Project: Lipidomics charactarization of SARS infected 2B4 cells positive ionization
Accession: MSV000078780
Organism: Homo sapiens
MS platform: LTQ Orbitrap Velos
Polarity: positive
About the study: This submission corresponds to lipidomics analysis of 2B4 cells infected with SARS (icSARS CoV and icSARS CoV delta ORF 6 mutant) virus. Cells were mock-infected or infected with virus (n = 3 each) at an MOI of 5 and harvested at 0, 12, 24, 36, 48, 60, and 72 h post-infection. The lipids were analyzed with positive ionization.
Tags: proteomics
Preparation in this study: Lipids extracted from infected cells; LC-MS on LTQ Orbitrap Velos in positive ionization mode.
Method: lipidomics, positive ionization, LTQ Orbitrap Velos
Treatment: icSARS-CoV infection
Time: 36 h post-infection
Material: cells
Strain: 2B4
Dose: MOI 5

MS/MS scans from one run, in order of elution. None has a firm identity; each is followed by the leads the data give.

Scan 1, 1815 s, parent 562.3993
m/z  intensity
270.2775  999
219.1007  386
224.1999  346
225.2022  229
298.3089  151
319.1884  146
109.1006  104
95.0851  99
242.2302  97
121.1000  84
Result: Fragments with one fitting formula: 121.1000 C9H13+, 109.1006 C8H13+, 95.0851 C7H11+.

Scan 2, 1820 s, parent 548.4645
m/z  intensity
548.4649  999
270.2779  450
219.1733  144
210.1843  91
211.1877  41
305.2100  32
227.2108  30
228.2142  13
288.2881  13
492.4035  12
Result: Ion formula probably C34H62NO4+. This scan alone may not settle the call.
Peaks:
  210.1843 = C13H24NO+
  219.1733 = C15H23O+
  270.2779 = C17H36NO+
  305.2100 = C19H29O3+
  548.4649 = C34H62NO4+ precursor

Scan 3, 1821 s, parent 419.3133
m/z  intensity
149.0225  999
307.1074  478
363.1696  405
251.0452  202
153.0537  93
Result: Likely formula C26H42O4 ([M+H]+, ion C26H43O4+).

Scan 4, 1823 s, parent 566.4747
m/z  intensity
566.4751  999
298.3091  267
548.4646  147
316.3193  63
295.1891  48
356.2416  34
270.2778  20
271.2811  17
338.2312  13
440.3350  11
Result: Ion formula probably C34H64NO5+. This scan alone may not settle the call.
Peaks:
  270.2778 = C17H36NO+
  295.1891 = C17H27O4+
  298.3091 = C19H40NO+
  316.3193 = C19H42NO2+
  338.2312 = C19H32NO4+
  356.2416 = C19H34NO5+
  440.3350 = C25H46NO5+
  548.4646 = C34H62NO4+ loss of H2O
  566.4751 = C34H64NO5+ precursor

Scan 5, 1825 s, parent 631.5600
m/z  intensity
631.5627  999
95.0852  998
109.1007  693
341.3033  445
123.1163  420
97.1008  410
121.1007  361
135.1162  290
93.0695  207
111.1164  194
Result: Likely formula C41H76O5 ([M+H-H2O]+, ion C41H75O4+). Likely class: Glycerolipids.
Peaks:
  93.0695 = C7H9+
  95.0852 = C7H11+
  97.1008 = C7H13+
  109.1007 = C8H13+
  111.1164 = C8H15+
  121.1007 = C9H13+
  123.1163 = C9H15+
  135.1162 = C10H15+
  341.3033 = C21H41O3+
  631.5627 = C41H75O4+ precursor

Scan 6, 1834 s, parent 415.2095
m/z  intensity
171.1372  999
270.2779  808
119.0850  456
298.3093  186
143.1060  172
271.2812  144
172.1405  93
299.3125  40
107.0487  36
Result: Fragments with one fitting formula: 171.1372 C10H19O2+, 143.1060 C8H15O2+, 119.0850 C9H11+.

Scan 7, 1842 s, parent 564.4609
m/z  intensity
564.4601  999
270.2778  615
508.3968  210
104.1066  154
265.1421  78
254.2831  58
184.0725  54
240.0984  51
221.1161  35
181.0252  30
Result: Candidate ion formulas, none certain: C34H62NO5+ 0.74. The first would be C34H61NO5 as [M+H]+. If C34H62NO5+: assigned ions: 508.3968 C30H54NO5+, 270.2778 C17H36NO+, 265.1421 C15H21O4+, 254.2831 C17H36N+, 221.1161 C13H17O3+, 104.1066 C5H14NO+.

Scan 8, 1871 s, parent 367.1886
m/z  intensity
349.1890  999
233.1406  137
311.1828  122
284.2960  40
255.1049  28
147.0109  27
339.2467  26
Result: Ion formula C23H27O4+; adduct and structure open. This scan alone may not settle the call. Some main peaks are unassigned, so the spectrum may be mixed.

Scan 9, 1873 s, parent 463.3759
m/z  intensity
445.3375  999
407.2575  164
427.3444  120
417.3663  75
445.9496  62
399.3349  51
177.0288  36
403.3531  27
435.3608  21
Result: Ion formula C29H51O4+; adduct and structure open. This scan alone may not settle the call. Some main peaks are unassigned, so the spectrum may be mixed.

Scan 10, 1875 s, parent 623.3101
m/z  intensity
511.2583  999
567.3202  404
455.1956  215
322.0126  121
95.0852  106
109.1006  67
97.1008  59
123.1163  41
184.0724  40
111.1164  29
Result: Fragments with one fitting formula: 109.1006 C8H13+, 97.1008 C7H13+, 95.0852 C7H11+. Candidate ion formulas, none certain: C26H47N4O13+ 0.16.

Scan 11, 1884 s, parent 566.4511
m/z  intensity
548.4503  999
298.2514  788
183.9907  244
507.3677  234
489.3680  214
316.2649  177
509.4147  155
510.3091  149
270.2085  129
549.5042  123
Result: Ion formula C30H65NO6P+; adduct and structure open. This scan alone may not settle the call.

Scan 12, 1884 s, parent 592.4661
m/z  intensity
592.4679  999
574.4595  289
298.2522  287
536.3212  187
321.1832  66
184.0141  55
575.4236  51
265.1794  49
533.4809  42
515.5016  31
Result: Ion formula C32H67NO6P+; adduct and structure open. This scan alone may not settle the call.

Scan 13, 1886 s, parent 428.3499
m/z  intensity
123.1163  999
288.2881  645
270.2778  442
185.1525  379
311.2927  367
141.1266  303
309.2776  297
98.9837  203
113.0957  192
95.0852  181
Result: Candidate ion formulas, none certain: C28H46NO2+ 0.83. The first would be C28H45NO2 as [M+H]+. If C28H46NO2+: assigned ions: 311.2927 C20H39O2+, 309.2776 C20H37O2+, 288.2881 C17H38NO2+, 270.2778 C17H36NO+, 185.1525 C11H21O2+, 141.1266 C9H17O+, 123.1163 C9H15+, 113.0957 C7H13O+, 95.0852 C7H11+.

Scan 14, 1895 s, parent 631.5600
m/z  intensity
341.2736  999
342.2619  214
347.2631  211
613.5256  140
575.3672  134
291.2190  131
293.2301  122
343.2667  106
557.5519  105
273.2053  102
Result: Ion formula C41H75O4+; adduct and structure open. This scan alone may not settle the call. Some main peaks are unassigned, so the spectrum may be mixed.

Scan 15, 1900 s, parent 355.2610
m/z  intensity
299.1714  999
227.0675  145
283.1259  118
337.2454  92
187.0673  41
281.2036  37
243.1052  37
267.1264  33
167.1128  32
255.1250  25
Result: Ion formula probably C24H35O2+. This scan alone may not settle the call. Some main peaks are unassigned, so the spectrum may be mixed.

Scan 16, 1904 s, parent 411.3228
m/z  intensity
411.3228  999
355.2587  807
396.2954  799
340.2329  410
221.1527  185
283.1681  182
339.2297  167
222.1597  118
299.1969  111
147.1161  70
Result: Ion formula probably C28H43O2+.

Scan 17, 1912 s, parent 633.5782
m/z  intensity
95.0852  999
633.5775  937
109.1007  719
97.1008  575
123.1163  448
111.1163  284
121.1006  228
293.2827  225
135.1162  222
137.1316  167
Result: Ion formula probably C41H77O4+.
Peaks:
  95.0852 = C7H11+
  97.1008 = C7H13+
  109.1007 = C8H13+
  111.1163 = C8H15+
  121.1006 = C9H13+
  123.1163 = C9H15+
  135.1162 = C10H15+
  137.1316 = C10H17+
  293.2827 = C20H37O+
  633.5775 = C41H77O4+ precursor

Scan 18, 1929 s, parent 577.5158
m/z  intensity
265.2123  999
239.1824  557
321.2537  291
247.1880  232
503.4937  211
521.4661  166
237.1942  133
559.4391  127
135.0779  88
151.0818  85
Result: Ion formula probably C37H69O4+. This scan alone may not settle the call.

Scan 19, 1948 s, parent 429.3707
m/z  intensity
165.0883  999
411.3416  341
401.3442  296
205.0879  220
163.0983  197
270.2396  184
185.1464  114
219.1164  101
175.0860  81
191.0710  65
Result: Ion formula C29H49O2+; adduct and structure open. This scan alone may not settle the call. Some main peaks are unassigned, so the spectrum may be mixed.

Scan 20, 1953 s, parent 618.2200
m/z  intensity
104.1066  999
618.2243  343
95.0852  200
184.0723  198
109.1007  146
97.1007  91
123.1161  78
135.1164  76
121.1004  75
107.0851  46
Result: Candidate ion formulas, none certain: C23H40NO18+ 0.88. If C23H40NO18+: fragments: 135.1164 C10H15+, 123.1161 C9H15+, 121.1004 C9H13+, 109.1007 C8H13+, 107.0851 C8H11+, 104.1066 C5H14NO+, 97.1007 C7H13+, 95.0852 C7H11+.

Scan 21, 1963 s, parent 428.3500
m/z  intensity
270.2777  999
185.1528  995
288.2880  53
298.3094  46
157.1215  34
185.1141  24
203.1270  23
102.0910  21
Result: Ion formula probably C28H46NO2+. This scan alone may not settle the call.
Peaks:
  185.1528 = C11H21O2+
  270.2777 = C17H36NO+
  288.2880 = C17H38NO2+
  298.3094 = C19H40NO+

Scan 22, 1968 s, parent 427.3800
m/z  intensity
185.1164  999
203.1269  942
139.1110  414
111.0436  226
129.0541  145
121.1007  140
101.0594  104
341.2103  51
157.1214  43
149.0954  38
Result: Fragments with one fitting formula: 139.1110 C9H15O+, 129.0541 C6H9O3+, 121.1007 C9H13+, 111.0436 C6H7O2+, 101.0594 C5H9O2+.

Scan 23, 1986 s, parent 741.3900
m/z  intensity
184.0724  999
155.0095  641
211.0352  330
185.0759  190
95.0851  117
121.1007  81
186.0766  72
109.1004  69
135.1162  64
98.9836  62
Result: Fragments with one fitting formula: 135.1162 C10H15+, 121.1007 C9H13+, 109.1004 C8H13+, 95.0851 C7H11+.

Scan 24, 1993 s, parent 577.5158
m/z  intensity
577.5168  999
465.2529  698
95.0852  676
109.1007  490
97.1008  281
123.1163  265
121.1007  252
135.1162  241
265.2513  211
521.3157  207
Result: Ion formula C37H69O4+; adduct and structure open. Likely class: Glycerolipids.
Peaks:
  95.0852 = C7H11+
  97.1008 = C7H13+
  109.1007 = C8H13+
  121.1007 = C9H13+
  123.1163 = C9H15+
  135.1162 = C10H15+
  265.2513 = C18H33O+
  577.5168 = C37H69O4+ precursor

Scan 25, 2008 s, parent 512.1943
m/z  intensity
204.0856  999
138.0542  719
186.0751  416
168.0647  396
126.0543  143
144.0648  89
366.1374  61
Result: [M+H-H2O]+ of C20H35NO15; a weak lead is globo-H, CC(=O)NC1C(O)OC(CO)C(O)C1OC1OC(CO)C(O)C(O)C1OC1OC(C)C(O)C(O)C1O or something close to it.
Ranked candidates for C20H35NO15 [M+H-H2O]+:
  globo-H, CC(=O)NC1C(O)OC(CO)C(O)C1OC1OC(CO)C(O)C(O)C1OC1OC(C)C(O)C(O)C1O 27%
  Glycan Le-X Trisaccharide, CC(=O)NC1C(O)OC(CO)C(OC2OC(CO)C(O)C(O)C2O)C1OC1OC(C)C(O)C(O)C1O 8%
  Glycan Le-A Trisaccharide, CC(=O)NC1C(O)OC(CO)C(OC2OC(C)C(O)C(O)C2O)C1OC1OC(CO)C(O)C(O)C1O 6%
  not listed 59%
Peaks:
  126.0543 = C6H8NO2+
  138.0542 = C7H8NO2+
  144.0648 = C6H10NO3+
  168.0647 = C8H10NO3+
  186.0751 = C8H12NO4+
  204.0856 = C8H14NO5+
  366.1374 = C14H24NO10+

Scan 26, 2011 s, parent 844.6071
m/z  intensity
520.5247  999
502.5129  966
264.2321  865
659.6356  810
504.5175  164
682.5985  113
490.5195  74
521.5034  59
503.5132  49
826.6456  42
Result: Ion formula C46H86NO12+; adduct and structure open. This scan alone may not settle the call.

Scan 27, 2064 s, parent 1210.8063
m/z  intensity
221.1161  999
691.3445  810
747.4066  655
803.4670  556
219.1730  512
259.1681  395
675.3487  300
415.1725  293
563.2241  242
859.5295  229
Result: Ion formula probably C61H109N11NaO12+. This scan alone may not settle the call.
Ranked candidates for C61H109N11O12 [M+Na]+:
  Cyclosporin B, CC=CCC(C)C(O)C1C(=O)NC(C)C(=O)N(C)CC(=O)N(C)C(CC(C)C)C(=O)NC(C(C)C)C(=O)N(C)C(CC(C)C)C(=O)NC(C)C(=O)NC(C)C(=O)N(C)C(CC(C)C)C(=O)N(C)C(CC(C)C)C(=O)N(C)C(C(C)C)C(=O)N1C 6%
  Cyclosporin E, CC=CCC(C)C(O)C1C(=O)NC(CC)C(=O)N(C)CC(=O)N(C)C(CC(C)C)C(=O)NC(C(C)C)C(=O)N(C)C(CC(C)C)C(=O)NC(C)C(=O)NC(C)C(=O)N(C)C(CC(C)C)C(=O)N(C)C(CC(C)C)C(=O)NC(C(C)C)C(=O)N1C 4%
  cyclosporin A metabolite M21, CC=CCC(C)C(O)C1C(=O)NC(CC)C(=O)N(C)CC(=O)NC(CC(C)C)C(=O)NC(C(C)C)C(=O)N(C)C(CC(C)C)C(=O)NC(C)C(=O)NC(C)C(=O)N(C)C(CC(C)C)C(=O)N(C)C(CC(C)C)C(=O)N(C)C(C(C)C)C(=O)N1C 3%
  not listed 87%
Peaks:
  219.1730 = C15H23O+
  221.1161 = C13H17O3+
  259.1681 = C17H23O2+

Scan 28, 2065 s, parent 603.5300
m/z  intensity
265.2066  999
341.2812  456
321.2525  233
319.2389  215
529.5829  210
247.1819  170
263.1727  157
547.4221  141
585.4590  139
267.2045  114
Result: Ion formula C39H71O4+; adduct and structure open. This scan alone may not settle the call. Some main peaks are unassigned, so the spectrum may be mixed.

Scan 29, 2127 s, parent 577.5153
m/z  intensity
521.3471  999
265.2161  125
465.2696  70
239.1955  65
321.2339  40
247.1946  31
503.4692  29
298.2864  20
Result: Ion formula probably C37H69O4+. This scan alone may not settle the call. Some main peaks are unassigned, so the spectrum may be mixed.

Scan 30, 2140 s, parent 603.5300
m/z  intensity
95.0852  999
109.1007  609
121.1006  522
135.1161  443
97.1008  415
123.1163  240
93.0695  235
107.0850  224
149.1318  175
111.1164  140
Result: Likely formula C39H72O5 ([M+H-H2O]+, ion C39H71O4+). Likely class: Glycerolipids.
Peaks:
  93.0695 = C7H9+
  95.0852 = C7H11+
  97.1008 = C7H13+
  107.0850 = C8H11+
  109.1007 = C8H13+
  111.1164 = C8H15+
  121.1006 = C9H13+
  123.1163 = C9H15+
  135.1161 = C10H15+
  149.1318 = C11H17+
